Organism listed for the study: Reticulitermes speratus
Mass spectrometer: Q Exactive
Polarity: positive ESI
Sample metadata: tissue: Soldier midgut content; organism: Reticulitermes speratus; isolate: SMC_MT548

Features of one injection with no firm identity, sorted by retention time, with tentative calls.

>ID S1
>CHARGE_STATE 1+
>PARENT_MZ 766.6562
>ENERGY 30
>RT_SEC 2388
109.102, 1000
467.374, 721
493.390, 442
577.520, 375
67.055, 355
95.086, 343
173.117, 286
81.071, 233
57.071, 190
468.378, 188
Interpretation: Best ion formula, uncertain: C46H88NO7+.
Peaks: 577.520: C37H69O4+; 493.390: C30H53O5+; 467.374: C28H51O5+; 173.117: C9H17O3+; 109.102: C8H13+; 95.086: C7H11+; 81.071: C6H9+; 67.055: C5H7+; 57.071: C4H9+

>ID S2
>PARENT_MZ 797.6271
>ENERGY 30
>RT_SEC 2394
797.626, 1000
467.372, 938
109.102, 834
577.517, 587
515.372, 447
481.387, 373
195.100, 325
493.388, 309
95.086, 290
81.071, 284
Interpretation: Best ion formula, uncertain: C48H86NaO7+.
Peaks: 797.626: C48H86NaO7+ (precursor); 577.517: C35H70NaO4+; 515.372: C30H52NaO5+; 493.388: C28H54NaO5+; 481.387: C27H54NaO5+; 467.372: C26H52NaO5+; 195.100: C9H16NaO3+; 109.102: C8H13+; 95.086: C7H11+; 81.071: C6H9+

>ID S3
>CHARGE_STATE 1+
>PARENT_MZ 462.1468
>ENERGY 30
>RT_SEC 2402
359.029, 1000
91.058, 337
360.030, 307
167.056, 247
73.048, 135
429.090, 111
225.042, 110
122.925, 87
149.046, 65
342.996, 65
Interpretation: Likely siloxane background ion.

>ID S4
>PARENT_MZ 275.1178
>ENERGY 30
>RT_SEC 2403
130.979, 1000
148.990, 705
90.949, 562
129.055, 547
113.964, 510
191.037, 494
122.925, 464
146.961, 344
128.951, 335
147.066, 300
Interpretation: Likely iron adduct ion: FeC11H25NO3+.

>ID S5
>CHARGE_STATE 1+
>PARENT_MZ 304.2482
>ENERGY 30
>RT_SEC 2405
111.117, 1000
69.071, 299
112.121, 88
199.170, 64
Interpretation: [M+NH4]+ of C16H30O4, probably 2,2,4-Trimethyl-1,3-pentadienol diisobutyrate, CC(C)C(=O)OCC(C)(C)C(OC(=O)C(C)C)C(C)C. Class: Carboxylic acids and derivatives.
Peaks: 199.170: C12H23O2+; 111.117: C8H15+; 69.071: C5H9+
Structure candidates for C16H30O4 [M+NH4]+, most likely first: 2,2,4-Trimethyl-1,3-pentadienol diisobutyrate, CC(C)C(=O)OCC(C)(C)C(OC(=O)C(C)C)C(C)C: 0.87; (3-butanoyloxy-2,2,4-trimethylpentyl) butanoate, CCCC(=O)OCC(C)(C)C(OC(=O)CCC)C(C)C: 0.04; other: 0.09

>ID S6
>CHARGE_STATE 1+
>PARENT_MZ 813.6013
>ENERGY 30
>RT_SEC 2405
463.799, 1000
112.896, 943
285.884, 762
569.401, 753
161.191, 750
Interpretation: The ion is C48H86KO7+. Another ion of the same compound would help confirm this. Some main peaks are unassigned, so the spectrum may be mixed.

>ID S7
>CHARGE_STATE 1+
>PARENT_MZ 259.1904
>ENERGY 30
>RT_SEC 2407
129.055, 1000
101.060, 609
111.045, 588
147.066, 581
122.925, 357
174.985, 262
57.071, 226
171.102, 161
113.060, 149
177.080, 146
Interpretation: Tentatively dibutyladipate, CCCCOC(=O)CCCCC(=O)OCCCC (C14H26O4, [M+H]+). Class: Fatty Acyls.
Peaks: 171.102: C9H15O3+; 147.066: C6H11O4+; 129.055: C6H9O3+; 113.060: C6H9O2+; 111.045: C6H7O2+; 101.060: C5H9O2+; 57.071: C4H9+
Structure candidates for C14H26O4 [M+H]+, most likely first: dibutyladipate, CCCCOC(=O)CCCCC(=O)OCCCC: 0.54; Diisobutyl adipate, CC(C)COC(=O)CCCCC(=O)OCC(C)C: 0.19; other: 0.27

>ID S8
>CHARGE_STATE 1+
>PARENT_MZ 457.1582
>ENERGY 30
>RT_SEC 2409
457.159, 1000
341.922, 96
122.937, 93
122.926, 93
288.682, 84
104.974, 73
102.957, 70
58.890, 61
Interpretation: Best ion formula, uncertain: C21H26N2NaO8+. Another ion of the same compound would help confirm this.

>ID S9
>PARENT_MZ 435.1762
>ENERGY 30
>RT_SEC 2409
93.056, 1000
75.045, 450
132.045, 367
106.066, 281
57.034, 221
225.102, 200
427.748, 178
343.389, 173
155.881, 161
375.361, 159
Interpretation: Best ion formula, uncertain: C21H27N2O8+.
Peaks: 132.045: C8H6NO+; 106.066: C7H8N+; 93.056: C3H9O3+; 75.045: C3H7O2+; 57.034: C3H5O+
Structure candidates for C21H26N2O8 [M+H]+, most likely first: O=C(Nc1ccc(Cc2ccc(NC(=O)OCC(O)CO)cc2)cc1)OCC(O)CO (in silico): 0.18; other: 0.82

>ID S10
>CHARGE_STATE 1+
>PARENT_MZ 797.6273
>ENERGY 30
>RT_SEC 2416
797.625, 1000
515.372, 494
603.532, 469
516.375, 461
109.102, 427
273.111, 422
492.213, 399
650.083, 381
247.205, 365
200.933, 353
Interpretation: The ion is C48H86NaO7+. This scan alone may not settle the call.

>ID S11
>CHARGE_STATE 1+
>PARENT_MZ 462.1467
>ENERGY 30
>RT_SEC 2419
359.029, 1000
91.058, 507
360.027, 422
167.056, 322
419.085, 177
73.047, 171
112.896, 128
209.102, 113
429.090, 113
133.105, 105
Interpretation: Likely siloxane background ion.

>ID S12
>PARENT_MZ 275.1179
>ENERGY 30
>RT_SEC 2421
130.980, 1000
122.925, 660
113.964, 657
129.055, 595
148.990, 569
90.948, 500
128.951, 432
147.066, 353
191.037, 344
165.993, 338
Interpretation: Likely iron adduct ion: FeC11H25NO3+.

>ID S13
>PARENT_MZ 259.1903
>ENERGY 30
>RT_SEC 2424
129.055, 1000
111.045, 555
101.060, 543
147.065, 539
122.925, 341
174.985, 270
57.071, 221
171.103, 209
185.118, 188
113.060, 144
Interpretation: Tentatively dibutyladipate, CCCCOC(=O)CCCCC(=O)OCCCC (C14H26O4, [M+H]+). Class: Fatty Acyls.
Peaks: 185.118: C10H17O3+; 171.103: C9H15O3+; 147.065: C6H11O4+; 129.055: C6H9O3+; 113.060: C6H9O2+; 111.045: C6H7O2+; 101.060: C5H9O2+; 57.071: C4H9+
Structure candidates for C14H26O4 [M+H]+, most likely first: dibutyladipate, CCCCOC(=O)CCCCC(=O)OCCCC: 0.55; Diisobutyl adipate, CC(C)COC(=O)CCCCC(=O)OCC(C)C: 0.19; other: 0.26

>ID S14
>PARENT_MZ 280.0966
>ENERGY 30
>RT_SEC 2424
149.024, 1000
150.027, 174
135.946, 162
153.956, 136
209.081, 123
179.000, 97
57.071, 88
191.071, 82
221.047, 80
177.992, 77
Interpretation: Tentative formulas, best first: C17H14NO3+, score 0.52. Top candidate: [M+H]+ of C17H13NO3. Assuming C17H14NO3+: assigned ions: 191.071 C11H11O3+, 149.024 C8H5O3+. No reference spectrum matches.

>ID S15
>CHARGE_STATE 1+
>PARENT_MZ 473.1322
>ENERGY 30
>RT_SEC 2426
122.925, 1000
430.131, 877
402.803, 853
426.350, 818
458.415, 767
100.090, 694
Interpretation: The ion is C21H26KN2O8+. Another ion of the same compound would help confirm this. Some main peaks are unassigned, so the spectrum may be mixed.

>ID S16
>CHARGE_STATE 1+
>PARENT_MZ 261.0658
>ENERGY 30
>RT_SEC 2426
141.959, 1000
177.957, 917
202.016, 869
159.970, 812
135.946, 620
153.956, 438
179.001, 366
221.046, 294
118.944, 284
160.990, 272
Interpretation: Likely iron adduct ion: FeC9H19NO4+.

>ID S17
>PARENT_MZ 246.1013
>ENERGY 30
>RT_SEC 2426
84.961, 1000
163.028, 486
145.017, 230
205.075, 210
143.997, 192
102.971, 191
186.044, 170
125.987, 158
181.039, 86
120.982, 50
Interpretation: Likely calcium adduct ion: CaC9H20NO4+.

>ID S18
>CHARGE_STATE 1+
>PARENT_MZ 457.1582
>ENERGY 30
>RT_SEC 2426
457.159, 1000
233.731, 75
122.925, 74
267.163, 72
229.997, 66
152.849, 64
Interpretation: The ion is C21H26N2NaO8+. Another ion of the same compound would help confirm this.

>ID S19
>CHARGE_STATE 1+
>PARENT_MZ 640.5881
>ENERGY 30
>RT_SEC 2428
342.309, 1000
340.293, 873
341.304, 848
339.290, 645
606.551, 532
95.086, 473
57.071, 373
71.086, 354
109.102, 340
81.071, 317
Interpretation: The ion is C39H78NO5+.

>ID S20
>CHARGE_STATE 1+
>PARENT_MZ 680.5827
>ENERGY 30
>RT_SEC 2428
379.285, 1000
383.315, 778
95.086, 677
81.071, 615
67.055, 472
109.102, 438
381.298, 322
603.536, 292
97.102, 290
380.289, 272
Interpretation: Best ion formula, uncertain: C41H78NO6+.
Peaks: 603.536: C39H71O4+; 379.285: C23H39O4+; 109.102: C8H13+; 97.102: C7H13+; 95.086: C7H11+; 81.071: C6H9+; 67.055: C5H7+

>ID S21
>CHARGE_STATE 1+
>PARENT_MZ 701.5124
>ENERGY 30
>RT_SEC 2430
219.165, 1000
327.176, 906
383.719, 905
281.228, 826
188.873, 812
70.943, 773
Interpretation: Best ion formula, uncertain: C41H74KO6+. Another ion of the same compound would help confirm this. Some main peaks are unassigned, so the spectrum may be mixed.

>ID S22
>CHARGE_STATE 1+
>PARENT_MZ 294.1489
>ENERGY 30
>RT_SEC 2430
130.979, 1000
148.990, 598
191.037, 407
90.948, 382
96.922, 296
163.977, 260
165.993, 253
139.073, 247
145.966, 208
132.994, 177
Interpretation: Likely iron adduct ion: FeC12H30O4+.

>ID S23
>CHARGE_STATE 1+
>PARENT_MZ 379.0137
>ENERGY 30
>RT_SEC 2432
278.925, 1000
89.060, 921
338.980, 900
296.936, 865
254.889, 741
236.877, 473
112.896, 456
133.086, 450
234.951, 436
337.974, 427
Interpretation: Likely inorganic or metal-containing ion.

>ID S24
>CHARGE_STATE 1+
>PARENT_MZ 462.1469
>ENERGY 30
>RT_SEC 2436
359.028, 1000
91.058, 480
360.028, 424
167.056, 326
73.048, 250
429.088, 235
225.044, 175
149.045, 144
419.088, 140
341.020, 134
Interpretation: Likely siloxane background ion.

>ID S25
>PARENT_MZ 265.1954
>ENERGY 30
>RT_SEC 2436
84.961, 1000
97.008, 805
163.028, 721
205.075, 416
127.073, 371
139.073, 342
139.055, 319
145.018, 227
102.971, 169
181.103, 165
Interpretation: No formula scored well. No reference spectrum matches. The spectrum may be mixed.

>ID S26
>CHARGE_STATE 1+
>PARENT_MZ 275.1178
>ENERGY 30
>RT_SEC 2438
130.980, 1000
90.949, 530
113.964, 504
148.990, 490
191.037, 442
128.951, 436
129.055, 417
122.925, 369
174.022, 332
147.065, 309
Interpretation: Likely iron adduct ion: FeC11H25NO3+.

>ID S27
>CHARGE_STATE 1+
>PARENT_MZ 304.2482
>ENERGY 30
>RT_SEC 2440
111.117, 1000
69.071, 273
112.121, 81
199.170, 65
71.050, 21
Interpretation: [M+NH4]+ of C16H30O4, probably 2,2,4-Trimethyl-1,3-pentadienol diisobutyrate, CC(C)C(=O)OCC(C)(C)C(OC(=O)C(C)C)C(C)C. Class: Carboxylic acids and derivatives.
Peaks: 199.170: C12H23O2+; 111.117: C8H15+; 69.071: C5H9+
Structure candidates for C16H30O4 [M+NH4]+, most likely first: 2,2,4-Trimethyl-1,3-pentadienol diisobutyrate, CC(C)C(=O)OCC(C)(C)C(OC(=O)C(C)C)C(C)C: 0.87; (3-butanoyloxy-2,2,4-trimethylpentyl) butanoate, CCCC(=O)OCC(C)(C)C(OC(=O)CCC)C(C)C: 0.04; other: 0.09

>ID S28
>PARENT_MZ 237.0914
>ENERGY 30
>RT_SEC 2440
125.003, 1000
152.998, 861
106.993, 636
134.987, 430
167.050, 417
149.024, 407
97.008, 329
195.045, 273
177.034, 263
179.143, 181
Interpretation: No formula scored well. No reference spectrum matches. The spectrum may be mixed.

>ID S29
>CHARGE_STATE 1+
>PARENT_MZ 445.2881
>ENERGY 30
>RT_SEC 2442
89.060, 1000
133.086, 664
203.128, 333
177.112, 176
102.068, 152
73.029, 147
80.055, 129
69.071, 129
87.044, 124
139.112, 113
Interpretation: No formula scored well. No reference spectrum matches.

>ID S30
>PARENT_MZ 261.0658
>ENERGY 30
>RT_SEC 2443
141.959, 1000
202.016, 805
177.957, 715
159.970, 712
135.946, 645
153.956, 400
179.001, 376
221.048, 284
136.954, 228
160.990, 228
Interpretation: Likely iron adduct ion: FeC9H19NO4+.

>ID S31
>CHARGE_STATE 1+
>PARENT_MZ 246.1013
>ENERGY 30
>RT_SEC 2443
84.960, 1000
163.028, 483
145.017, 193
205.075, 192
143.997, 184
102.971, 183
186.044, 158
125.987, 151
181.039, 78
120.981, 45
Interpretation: Likely calcium adduct ion: CaC9H20NO4+.

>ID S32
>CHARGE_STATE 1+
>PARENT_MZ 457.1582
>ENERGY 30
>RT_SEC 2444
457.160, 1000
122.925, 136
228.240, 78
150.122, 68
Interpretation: The ion is C21H26N2NaO8+. Another ion of the same compound would help confirm this.

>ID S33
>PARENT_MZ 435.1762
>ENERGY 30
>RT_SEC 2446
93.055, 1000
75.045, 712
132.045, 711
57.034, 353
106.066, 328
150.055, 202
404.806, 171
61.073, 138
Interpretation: Best ion formula, uncertain: C21H27N2O8+.
Peaks: 150.055: C8H8NO2+; 132.045: C8H6NO+; 106.066: C7H8N+; 93.055: C3H9O3+; 75.045: C3H7O2+; 57.034: C3H5O+
Structure candidates for C21H26N2O8 [M+H]+, most likely first: O=C(Nc1ccc(Cc2ccc(NC(=O)OCC(O)CO)cc2)cc1)OCC(O)CO (in silico): 0.18; other: 0.82

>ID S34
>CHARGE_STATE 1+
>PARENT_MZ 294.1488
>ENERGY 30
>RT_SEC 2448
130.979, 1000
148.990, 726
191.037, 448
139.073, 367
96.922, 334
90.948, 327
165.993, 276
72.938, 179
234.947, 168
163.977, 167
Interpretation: Likely iron adduct ion: FeC12H30O4+. This scan alone may not settle the call.
